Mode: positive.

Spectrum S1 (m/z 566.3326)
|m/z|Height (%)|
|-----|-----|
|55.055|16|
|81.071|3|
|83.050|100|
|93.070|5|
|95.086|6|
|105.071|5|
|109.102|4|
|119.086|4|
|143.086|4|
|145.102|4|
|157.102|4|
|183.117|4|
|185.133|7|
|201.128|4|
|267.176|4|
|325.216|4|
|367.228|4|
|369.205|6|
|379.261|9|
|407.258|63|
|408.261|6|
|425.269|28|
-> Main product ions: 407.258 C27H35O3+, 83.050 C5H7O+. Ion formula probably C30H48NO9+. (p = 0.84). CE 27.5.

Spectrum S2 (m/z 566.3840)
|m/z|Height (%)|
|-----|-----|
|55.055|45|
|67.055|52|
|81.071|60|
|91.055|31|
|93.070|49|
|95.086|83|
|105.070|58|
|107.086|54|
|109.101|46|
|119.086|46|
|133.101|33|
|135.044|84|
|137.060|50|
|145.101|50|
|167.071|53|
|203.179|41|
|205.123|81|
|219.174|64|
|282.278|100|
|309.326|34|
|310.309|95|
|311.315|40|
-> Small ions: 167.071 C9H11O3+, 145.101 C11H13+, 119.086 C9H11+, 109.101 C8H13+, 107.086 C8H11+, 105.070 C8H9+, 95.086 C7H11+, 93.070 C7H9+. CE 27.5.

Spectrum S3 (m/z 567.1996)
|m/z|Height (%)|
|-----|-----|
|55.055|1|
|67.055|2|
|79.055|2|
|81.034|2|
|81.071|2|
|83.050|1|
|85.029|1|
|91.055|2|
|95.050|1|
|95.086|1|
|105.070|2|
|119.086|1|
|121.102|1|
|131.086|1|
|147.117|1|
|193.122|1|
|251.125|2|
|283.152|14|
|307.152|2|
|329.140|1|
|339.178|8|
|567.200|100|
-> Small ions: 147.117 C11H15+, 121.102 C9H13+, 105.070 C8H9+, 95.086 C7H11+, 91.055 C7H7+, 85.029 C4H5O2+, 79.055 C6H7+. CE 27.5.

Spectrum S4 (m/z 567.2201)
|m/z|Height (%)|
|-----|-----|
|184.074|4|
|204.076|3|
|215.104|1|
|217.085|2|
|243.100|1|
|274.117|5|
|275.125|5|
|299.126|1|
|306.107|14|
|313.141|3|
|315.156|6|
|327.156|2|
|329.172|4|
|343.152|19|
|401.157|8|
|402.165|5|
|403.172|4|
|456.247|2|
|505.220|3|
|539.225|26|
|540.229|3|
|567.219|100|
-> Main product ions: 539.225 C28H36NaO9+, 401.157 C20H26NaO7+, 343.152 C18H24NaO5+. Ion formula probably C29H36NaO10+. (p = 0.69). CE 27.5.

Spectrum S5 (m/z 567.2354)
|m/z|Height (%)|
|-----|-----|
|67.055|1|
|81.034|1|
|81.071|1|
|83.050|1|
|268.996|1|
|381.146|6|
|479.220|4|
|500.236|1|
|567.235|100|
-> Small ions: 81.071 C6H9+, 81.034 C5H5O+. CE 27.5.

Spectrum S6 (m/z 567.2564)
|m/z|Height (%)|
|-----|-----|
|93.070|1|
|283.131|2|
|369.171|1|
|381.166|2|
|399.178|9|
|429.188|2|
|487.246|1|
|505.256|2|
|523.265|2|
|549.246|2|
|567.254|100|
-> Neutral losses: H2O to 549.246. Small ions: 93.070 C7H9+. CE 27.5.

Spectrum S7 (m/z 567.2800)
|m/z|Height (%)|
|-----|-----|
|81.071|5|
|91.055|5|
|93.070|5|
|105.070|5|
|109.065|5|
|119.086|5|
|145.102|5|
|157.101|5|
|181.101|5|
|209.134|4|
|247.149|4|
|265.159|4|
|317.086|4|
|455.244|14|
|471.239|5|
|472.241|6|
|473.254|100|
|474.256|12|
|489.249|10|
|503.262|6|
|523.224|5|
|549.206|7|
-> Main product ions: 473.254 C27H37O7+, 455.244 C27H35O6+. Likely formula C29H42O11 ([M+H]+, ion C29H43O11+). (p = 0.85). CE 27.5.
Structure candidates, most likely first: Ouabain, CC1OC(OC2CC(O)C3(CO)C4C(O)CC5(C)C(C6=CC(=O)OC6)CCC5(O)C4CCC3(O)C2)C(O)C(O)C1O as [M+H-H2O]+ 16%; CC12C(O)CC3C(CCC4CC5OC6OC(CO)CC(O)C6(O)OC5CC43CO)C1(O)CCC2C1=CC(=O)OC1 as [M+H]+ 4%; something else 80%

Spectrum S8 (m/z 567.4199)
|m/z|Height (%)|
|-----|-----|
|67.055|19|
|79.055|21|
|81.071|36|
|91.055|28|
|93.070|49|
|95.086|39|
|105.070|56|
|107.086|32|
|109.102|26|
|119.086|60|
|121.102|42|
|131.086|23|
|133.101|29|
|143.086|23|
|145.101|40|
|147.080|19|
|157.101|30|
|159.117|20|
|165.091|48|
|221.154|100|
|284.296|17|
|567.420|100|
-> Main product ions: 221.154 C14H21O2+, 119.086 C9H11+, 105.070 C8H9+, 93.070 C7H9+. Likely formula C40H54O2 ([M+H]+, ion C40H55O2+). Likely class: Prenol lipids. (p = 0.80). CE 27.5.
Structure candidates for C40H54O2 [M+H]+, most likely first: Diatoxanthin, CC(C#CC1=C(C)CC(O)CC1(C)C)=CC=CC(C)=CC=CC=C(C)C=CC=C(C)C=CC1=C(C)CC(O)CC1(C)C 7%; CC(C#CC1=C(C)CCCC1(C)C)=CC=CC(C)=CC=CC=C(C)C=CC=C(C)C=CC12OC(CC1(C)C)CC2(C)O (in silico) 3%; something else 90%

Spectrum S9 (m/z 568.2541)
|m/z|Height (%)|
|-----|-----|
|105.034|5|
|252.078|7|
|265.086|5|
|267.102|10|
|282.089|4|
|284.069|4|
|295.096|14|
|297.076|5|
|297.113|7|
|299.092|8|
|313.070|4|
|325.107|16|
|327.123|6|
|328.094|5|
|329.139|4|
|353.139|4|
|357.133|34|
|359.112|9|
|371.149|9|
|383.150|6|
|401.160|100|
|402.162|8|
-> Peaks explained: 401.160 C22H25O7+, 357.133 C20H21O6+. Ion formula probably C31H38NO9+. Likely class: Tannins. (p = 0.84). CE 27.5.

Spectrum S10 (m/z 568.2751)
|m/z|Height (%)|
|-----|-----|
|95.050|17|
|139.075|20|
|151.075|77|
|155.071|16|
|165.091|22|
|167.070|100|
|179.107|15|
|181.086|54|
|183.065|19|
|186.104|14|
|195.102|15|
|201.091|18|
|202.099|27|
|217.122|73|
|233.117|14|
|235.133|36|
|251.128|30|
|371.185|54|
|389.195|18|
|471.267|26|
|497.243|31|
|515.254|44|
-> Assigned ions: 217.122 C14H17O2+, 167.070 C9H11O3+, 151.075 C9H11O2+. Ion formula probably C28H42NO11+. (p = 0.83). CE 27.5.

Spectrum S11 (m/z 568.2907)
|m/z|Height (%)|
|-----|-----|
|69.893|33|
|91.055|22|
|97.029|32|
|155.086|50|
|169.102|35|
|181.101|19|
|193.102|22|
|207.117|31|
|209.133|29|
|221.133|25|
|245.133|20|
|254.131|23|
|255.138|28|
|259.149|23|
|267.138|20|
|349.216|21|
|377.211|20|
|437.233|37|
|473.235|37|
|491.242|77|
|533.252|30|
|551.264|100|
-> Assigned ions: 551.264 C32H39O8+, 437.233 C27H33O5+, 169.102 C13H13+, 155.086 C12H11+. Ion formula probably C32H42NO8+. (p = 0.83). CE 27.5.

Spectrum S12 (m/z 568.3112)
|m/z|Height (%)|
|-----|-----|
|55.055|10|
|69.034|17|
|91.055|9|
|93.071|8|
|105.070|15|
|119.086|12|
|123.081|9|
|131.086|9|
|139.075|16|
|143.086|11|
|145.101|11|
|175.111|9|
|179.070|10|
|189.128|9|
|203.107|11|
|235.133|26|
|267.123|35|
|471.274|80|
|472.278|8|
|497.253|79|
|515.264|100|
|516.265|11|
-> Main product ions: 515.264 C29H39O8+, 497.253 C29H37O7+, 471.274 C28H39O6+, 267.123 C14H19O5+. Ion formula probably C29H46NO10+. (p = 0.82). CE 27.5.

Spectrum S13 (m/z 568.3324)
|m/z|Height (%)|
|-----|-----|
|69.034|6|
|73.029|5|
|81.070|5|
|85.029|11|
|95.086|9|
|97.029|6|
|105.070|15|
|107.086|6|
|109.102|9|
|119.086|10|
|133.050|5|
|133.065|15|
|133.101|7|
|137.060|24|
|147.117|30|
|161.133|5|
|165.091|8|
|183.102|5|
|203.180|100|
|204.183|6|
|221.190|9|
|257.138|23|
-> Fragments: 257.138 C13H21O5+, 203.180 C15H23+, 147.117 C11H15+, 137.060 C8H9O2+, 133.065 C9H9O+, 105.070 C8H9+. Ion formula probably C26H50NO12+. Likely class: Prenol lipids. (p = 0.89). CE 27.5.

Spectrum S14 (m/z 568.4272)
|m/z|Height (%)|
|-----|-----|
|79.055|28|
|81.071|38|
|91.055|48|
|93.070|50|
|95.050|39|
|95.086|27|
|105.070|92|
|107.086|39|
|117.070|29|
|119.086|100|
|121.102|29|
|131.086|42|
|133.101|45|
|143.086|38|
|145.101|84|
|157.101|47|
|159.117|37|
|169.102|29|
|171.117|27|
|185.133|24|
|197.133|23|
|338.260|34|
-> Small ions: 157.101 C12H13+, 145.101 C11H13+, 133.101 C10H13+, 131.086 C10H11+, 119.086 C9H11+, 105.070 C8H9+, 93.070 C7H9+, 91.055 C7H7+. CE 27.5.

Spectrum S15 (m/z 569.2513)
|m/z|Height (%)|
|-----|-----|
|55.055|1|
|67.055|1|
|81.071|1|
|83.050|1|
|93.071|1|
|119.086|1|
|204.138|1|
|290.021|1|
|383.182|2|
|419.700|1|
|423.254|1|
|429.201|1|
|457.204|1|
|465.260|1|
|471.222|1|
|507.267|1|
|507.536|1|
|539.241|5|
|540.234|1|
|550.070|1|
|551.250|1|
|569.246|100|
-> Neutral losses: CH2O to 539.241. Small ions: 119.086 C9H11+, 67.055 C5H7+. CE 27.5.

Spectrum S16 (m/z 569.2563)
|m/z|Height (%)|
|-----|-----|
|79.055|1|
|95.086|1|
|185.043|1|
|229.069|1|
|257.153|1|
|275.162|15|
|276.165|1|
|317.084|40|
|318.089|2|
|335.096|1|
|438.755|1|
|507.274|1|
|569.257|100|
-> Fragment formulas: 317.084 C11H18NaO9+, 275.162 C15H24NaO3+. Likely formula C26H42O12 ([M+Na]+, ion C26H42NaO12+). (p = 0.88). CE 27.5.

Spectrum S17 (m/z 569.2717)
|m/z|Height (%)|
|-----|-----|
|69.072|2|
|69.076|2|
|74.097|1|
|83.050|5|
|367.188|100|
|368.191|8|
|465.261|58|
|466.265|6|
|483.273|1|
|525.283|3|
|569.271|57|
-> Peaks explained: 465.261 C27H38NaO5+, 367.188 C21H28NaO4+, 83.050 C5H7O+. Ion formula probably C30H42NaO9+. (p = 0.73). CE 27.5.

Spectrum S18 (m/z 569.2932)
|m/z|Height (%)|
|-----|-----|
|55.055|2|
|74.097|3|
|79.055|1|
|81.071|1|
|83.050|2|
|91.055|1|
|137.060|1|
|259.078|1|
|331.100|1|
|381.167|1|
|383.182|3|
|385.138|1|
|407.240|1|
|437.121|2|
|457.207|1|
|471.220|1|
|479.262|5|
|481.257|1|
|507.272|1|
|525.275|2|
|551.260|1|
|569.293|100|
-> Ion formula probably C27H46NaO11+. (p = 0.61). CE 27.5.

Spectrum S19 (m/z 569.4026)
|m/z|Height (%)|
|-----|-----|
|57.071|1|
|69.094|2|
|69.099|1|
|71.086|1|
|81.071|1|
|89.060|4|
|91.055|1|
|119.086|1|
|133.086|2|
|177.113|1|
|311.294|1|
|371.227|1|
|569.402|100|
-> Ion formula probably C28H53N6O6+. This spectrum alone may not be enough to confirm it. (p = 0.57). CE 27.5.

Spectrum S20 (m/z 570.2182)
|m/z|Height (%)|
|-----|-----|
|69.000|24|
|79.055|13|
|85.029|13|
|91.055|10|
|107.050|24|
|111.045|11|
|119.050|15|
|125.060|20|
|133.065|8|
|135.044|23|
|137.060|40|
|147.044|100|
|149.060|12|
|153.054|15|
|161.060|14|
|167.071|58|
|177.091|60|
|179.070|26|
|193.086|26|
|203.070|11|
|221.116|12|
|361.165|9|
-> Fragment formulas: 177.091 C11H13O2+, 167.071 C9H11O3+, 147.044 C9H7O2+, 137.060 C8H9O2+. [M+NH4]+ of C26H32O13; probably COc1cc(C2OCC3(O)C(c4ccc(OC5OC(CO)C(O)C(O)C5O)c(OC)c4)OCC23O)ccc1O or a near isomer. (p = 0.82). CE 27.5.
Structure candidates for C26H32O13 [M+NH4]+, most likely first: COc1cc(C2OCC3(O)C(c4ccc(OC5OC(CO)C(O)C(O)C5O)c(OC)c4)OCC23O)ccc1O 45%; COc1cc(C2OCC3(OC4OC(CO)C(O)C(O)C4O)C(c4ccc(O)c(OC)c4)OCC23O)ccc1O (in silico) 4%; something else 51%

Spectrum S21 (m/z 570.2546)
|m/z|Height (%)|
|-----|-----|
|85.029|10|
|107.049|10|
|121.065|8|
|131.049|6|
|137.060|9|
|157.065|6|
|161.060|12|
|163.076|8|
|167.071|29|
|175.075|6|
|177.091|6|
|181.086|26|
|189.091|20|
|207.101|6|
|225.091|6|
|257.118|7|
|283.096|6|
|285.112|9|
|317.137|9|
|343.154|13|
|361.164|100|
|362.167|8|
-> [M+NH4]+ of C27H36O12; a weak lead is COc1cc(C2Oc3c(OC)cc(CCCO)cc3C2COC2OC(CO)C(O)C(O)C2O)cc(OC)c1O or something close to it. Likely class: 2-arylbenzofuran flavonoids. (p = 0.52). CE 27.5.
Structure candidates for C27H36O12 [M+NH4]+, most likely first: COc1cc(C2Oc3c(OC)cc(CCCO)cc3C2COC2OC(CO)C(O)C(O)C2O)cc(OC)c1O 29%; something else 71%

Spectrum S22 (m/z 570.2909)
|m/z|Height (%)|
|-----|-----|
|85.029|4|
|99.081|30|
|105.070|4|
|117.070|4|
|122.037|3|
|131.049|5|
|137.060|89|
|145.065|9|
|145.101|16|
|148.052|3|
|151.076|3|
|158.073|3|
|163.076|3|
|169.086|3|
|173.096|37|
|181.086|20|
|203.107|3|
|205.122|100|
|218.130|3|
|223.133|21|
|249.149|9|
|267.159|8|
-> Assigned ions: 205.122 C13H17O2+, 137.060 C8H9O2+. Ion formula probably C28H44NO11+. (p = 0.60). CE 27.5.

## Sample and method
Study organism: Schisandra chinensis
MS platform: Q Exactive
Dataset: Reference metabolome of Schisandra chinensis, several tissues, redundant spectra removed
